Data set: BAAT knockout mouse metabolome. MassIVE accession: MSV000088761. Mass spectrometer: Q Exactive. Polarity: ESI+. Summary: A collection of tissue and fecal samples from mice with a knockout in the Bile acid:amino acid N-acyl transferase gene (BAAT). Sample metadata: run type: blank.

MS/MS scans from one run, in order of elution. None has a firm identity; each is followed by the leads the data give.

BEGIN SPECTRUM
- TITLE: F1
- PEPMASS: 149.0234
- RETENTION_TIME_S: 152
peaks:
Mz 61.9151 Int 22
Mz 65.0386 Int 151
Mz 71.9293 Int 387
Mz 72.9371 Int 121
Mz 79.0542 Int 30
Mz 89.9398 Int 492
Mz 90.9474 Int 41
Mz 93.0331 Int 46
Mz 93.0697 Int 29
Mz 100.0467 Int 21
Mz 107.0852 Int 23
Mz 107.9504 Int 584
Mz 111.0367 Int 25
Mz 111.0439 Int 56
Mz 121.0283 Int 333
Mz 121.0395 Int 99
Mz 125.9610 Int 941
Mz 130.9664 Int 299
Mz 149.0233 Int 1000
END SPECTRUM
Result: Likely inorganic or metal-containing ion. (p = 0.80)

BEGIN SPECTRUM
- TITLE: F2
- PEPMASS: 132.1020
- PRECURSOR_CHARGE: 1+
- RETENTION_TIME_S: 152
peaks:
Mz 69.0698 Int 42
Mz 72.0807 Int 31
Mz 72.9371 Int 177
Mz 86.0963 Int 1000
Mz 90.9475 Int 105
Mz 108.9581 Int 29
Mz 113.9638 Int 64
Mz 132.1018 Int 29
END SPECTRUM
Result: [M+H]+ of C6H13NO2; a weak lead is Isoleucine, CCC(C)C(N)C(=O)O or something close to it. (p = 0.61).
Assigned peaks: 132.1018 C6H14NO2+ precursor; 86.0963 C5H12N+; 69.0698 C5H9+
Possible structures for C6H13NO2 [M+H]+ (probability): Isoleucine, CCC(C)C(N)C(=O)O 61%; Leucine, CC(C)CC(N)C(=O)O 6%; other 33%

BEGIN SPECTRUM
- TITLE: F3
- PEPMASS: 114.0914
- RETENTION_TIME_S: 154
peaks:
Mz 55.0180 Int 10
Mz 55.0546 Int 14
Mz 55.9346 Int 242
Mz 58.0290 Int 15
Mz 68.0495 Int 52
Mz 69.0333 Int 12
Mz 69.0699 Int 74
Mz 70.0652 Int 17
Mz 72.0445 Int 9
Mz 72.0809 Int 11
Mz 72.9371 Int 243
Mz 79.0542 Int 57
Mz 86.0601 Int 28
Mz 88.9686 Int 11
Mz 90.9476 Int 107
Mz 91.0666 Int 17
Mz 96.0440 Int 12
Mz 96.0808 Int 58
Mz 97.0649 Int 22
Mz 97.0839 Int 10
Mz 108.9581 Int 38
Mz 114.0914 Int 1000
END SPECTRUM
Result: Ion C6H12NO+, likely [M+H]+ of C6H11NO; structure open.

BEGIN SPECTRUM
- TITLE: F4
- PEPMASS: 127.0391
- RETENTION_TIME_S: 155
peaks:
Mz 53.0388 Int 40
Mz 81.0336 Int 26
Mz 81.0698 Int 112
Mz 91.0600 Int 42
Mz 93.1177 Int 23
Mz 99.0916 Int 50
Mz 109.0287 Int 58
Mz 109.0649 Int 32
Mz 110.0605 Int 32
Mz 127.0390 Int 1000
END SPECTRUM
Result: The ion is C6H7O3+.

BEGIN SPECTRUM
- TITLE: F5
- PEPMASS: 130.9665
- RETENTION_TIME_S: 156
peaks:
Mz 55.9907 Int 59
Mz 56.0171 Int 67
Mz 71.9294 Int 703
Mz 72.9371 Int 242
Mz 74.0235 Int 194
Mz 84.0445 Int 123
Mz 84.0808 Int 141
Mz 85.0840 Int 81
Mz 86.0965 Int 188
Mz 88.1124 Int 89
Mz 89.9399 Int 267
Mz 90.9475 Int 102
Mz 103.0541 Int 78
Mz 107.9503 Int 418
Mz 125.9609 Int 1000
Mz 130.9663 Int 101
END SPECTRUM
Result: Probably not a sample metabolite as such: iron adduct ion, FeC2H5NO2+. (p = 0.97)

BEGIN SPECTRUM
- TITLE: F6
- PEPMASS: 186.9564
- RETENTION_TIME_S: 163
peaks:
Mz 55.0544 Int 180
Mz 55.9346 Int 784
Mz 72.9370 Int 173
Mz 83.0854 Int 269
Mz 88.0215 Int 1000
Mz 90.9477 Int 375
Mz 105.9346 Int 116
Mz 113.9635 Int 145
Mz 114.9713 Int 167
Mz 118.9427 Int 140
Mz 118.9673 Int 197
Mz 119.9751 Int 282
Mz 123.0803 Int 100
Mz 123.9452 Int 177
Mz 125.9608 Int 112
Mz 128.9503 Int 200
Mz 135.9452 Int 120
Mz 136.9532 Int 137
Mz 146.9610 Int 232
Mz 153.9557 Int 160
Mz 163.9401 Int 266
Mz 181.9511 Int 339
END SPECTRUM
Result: Likely inorganic or metal-containing ion. (p = 0.80)

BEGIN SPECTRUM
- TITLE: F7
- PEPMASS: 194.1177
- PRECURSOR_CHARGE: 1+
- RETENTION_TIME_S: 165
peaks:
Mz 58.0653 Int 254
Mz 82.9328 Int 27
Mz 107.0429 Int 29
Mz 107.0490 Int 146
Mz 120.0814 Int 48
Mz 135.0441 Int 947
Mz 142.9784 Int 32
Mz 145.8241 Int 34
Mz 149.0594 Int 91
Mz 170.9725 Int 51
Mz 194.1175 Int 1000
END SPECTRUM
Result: Tentatively (4-carboxyphenyl)methyl-trimethylazanium, C[N+](C)(C)Cc1ccc(C(=O)O)cc1 (C11H16NO2, [M]+). (p = 0.56).
Assigned peaks: 194.1175 C11H16NO2+ precursor; 149.0594 C9H9O2+; 135.0441 C8H7O2+; 120.0814 C8H10N+; 107.0490 C7H7O+; 58.0653 C3H8N+
Possible structures for C11H16NO2 [M]+ (probability): (4-carboxyphenyl)methyl-trimethylazanium, C[N+](C)(C)Cc1ccc(C(=O)O)cc1 56%; (3-carboxyphenyl)methyl-trimethylazanium, C[N+](C)(C)Cc1cccc(C(=O)O)c1 6%; other 38%

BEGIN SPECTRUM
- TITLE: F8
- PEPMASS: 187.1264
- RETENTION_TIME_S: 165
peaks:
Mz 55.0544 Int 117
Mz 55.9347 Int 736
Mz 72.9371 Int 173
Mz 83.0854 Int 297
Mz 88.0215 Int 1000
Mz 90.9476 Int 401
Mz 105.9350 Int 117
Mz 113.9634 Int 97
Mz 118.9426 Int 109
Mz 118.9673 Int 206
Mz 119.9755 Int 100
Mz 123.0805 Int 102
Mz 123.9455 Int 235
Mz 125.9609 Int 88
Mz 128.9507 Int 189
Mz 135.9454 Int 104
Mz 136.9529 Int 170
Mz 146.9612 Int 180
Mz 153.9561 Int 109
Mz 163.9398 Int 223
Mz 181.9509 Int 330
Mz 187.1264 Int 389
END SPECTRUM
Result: The ion is C9H19N2S+. This scan alone may not settle the call. Some main peaks are unassigned, so the spectrum may be mixed.

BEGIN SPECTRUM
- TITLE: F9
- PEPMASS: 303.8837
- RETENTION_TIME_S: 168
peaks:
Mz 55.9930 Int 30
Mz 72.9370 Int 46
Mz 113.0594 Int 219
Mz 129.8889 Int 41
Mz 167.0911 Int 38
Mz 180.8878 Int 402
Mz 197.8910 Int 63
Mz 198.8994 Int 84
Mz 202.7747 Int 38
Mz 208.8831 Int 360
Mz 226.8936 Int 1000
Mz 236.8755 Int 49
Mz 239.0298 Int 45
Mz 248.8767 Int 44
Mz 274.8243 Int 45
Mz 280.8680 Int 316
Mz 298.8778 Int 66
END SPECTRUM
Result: Likely inorganic or metal-containing ion. (p = 0.80)

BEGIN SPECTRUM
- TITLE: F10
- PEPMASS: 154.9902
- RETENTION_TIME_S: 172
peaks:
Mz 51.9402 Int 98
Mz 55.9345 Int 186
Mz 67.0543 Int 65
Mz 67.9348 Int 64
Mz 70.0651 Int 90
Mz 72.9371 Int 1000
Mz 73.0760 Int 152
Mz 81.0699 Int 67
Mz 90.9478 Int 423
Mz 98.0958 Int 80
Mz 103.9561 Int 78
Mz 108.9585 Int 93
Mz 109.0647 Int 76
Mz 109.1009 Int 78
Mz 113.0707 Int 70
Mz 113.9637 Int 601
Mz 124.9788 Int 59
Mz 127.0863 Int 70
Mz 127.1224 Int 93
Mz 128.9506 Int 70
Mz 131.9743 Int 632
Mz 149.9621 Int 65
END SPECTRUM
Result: Likely inorganic or metal-containing ion. (p = 0.80)

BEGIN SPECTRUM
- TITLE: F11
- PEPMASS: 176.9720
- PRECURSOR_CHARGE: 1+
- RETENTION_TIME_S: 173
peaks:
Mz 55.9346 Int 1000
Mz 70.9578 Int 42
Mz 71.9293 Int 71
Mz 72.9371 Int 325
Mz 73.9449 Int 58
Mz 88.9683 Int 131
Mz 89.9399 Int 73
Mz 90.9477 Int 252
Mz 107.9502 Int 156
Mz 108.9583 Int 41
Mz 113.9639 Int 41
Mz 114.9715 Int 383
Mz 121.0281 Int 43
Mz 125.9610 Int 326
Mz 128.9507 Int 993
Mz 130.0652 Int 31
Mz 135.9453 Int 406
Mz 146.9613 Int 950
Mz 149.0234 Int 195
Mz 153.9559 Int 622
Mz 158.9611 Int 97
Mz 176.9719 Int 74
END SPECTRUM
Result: Likely inorganic or metal-containing ion. (p = 0.80)

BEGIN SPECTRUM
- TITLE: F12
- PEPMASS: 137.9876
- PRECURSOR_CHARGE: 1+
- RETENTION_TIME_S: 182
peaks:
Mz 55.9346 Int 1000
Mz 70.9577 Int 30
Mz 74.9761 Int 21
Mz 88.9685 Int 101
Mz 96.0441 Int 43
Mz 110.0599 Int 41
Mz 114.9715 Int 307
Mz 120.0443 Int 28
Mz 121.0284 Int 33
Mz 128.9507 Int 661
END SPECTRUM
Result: Likely inorganic or metal-containing ion. (p = 0.80)

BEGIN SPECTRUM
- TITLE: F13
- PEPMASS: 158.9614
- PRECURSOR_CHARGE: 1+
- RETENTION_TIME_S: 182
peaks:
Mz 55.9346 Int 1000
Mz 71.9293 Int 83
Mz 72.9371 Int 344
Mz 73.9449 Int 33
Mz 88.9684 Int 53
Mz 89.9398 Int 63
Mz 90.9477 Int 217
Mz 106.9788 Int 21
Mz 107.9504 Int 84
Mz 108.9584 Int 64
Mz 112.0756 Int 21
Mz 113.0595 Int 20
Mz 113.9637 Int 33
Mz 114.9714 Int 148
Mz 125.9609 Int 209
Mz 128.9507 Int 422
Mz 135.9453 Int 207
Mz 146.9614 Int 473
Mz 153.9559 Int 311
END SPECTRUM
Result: Likely inorganic or metal-containing ion. (p = 0.80)

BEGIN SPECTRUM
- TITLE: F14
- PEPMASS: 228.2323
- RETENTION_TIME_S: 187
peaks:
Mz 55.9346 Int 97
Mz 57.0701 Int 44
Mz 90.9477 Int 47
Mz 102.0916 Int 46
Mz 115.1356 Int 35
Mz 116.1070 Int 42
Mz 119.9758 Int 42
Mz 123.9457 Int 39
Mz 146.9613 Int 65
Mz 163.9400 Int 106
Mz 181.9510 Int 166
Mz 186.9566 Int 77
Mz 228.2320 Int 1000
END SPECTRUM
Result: Likely inorganic or metal-containing ion. (p = 0.80)

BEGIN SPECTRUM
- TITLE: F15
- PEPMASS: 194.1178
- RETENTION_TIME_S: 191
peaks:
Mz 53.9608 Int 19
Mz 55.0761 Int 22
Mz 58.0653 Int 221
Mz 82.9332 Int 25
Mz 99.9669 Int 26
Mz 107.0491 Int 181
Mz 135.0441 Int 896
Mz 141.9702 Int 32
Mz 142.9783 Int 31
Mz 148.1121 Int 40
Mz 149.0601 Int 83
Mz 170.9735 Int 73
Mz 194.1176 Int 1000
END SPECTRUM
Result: Tentatively (4-carboxyphenyl)methyl-trimethylazanium, C[N+](C)(C)Cc1ccc(C(=O)O)cc1 (C11H16NO2, [M]+). (p = 0.56).
Assigned peaks: 194.1176 C11H16NO2+ precursor; 149.0601 C9H9O2+; 148.1121 C10H14N+; 135.0441 C8H7O2+; 107.0491 C7H7O+; 58.0653 C3H8N+
Possible structures for C11H16NO2 [M]+ (probability): (4-carboxyphenyl)methyl-trimethylazanium, C[N+](C)(C)Cc1ccc(C(=O)O)cc1 56%; (3-carboxyphenyl)methyl-trimethylazanium, C[N+](C)(C)Cc1cccc(C(=O)O)c1 6%; other 38%

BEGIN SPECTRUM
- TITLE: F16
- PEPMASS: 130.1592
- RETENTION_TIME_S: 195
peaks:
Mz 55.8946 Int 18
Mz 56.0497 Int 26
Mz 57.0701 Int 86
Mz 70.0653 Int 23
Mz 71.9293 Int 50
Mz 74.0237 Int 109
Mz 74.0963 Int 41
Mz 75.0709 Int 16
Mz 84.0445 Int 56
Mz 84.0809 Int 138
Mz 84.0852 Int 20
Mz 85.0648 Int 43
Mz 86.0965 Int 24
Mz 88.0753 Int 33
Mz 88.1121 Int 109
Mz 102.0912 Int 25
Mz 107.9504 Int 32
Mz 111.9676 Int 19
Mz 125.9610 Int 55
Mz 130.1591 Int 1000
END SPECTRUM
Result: Ion formula probably C8H20N+.

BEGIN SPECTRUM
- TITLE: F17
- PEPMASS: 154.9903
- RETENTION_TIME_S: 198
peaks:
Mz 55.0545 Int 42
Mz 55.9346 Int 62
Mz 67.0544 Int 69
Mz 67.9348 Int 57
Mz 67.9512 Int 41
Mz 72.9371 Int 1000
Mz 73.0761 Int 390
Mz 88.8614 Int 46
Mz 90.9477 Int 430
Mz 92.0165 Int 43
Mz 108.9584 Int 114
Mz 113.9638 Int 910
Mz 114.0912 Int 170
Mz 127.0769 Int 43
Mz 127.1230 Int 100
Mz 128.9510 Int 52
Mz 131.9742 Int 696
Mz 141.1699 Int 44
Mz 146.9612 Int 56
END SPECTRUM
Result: Likely inorganic or metal-containing ion. (p = 0.80)

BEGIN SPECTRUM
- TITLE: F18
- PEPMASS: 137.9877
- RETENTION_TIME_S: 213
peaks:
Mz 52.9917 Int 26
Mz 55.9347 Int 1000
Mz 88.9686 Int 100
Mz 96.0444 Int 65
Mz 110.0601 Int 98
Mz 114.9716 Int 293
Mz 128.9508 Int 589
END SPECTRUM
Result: Likely inorganic or metal-containing ion. (p = 0.80)

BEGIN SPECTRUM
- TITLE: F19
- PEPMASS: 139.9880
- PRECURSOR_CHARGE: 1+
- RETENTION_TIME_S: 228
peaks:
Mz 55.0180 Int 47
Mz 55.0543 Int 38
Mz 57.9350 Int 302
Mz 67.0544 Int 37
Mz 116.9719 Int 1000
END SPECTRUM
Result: Likely inorganic or metal-containing ion. (p = 0.65)

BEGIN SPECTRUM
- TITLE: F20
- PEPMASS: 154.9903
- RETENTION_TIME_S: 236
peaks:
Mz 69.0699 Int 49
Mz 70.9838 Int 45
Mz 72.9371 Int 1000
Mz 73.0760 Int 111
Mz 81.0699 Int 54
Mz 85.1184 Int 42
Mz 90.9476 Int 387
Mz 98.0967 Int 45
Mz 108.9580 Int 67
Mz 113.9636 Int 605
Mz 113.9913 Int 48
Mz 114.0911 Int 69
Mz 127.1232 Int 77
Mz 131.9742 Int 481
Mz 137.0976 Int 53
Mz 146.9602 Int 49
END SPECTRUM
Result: Likely inorganic or metal-containing ion. (p = 0.80)

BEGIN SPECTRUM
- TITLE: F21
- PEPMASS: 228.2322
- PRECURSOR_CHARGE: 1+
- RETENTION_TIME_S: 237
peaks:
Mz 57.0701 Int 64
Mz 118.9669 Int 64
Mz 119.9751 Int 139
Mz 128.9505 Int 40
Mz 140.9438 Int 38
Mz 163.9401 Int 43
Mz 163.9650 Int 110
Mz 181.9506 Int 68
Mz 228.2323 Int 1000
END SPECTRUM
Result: Likely inorganic or metal-containing ion. (p = 0.80)

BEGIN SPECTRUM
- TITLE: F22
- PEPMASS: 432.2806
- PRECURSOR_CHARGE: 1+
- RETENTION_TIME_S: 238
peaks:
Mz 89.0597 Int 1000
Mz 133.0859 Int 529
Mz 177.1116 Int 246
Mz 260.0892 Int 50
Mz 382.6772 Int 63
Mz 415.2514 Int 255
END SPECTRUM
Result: [M+NH4]+ of C18H38O10, probably Nonaethylene glycol, OCCOCCOCCOCCOCCOCCOCCOCCOCCO. (p = 0.87).
Assigned peaks: 177.1116 C8H17O4+; 133.0859 C6H13O3+; 89.0597 C4H9O2+
Possible structures for C18H38O10 [M+NH4]+ (probability): Nonaethylene glycol, OCCOCCOCCOCCOCCOCCOCCOCCOCCO 87%; other 13%
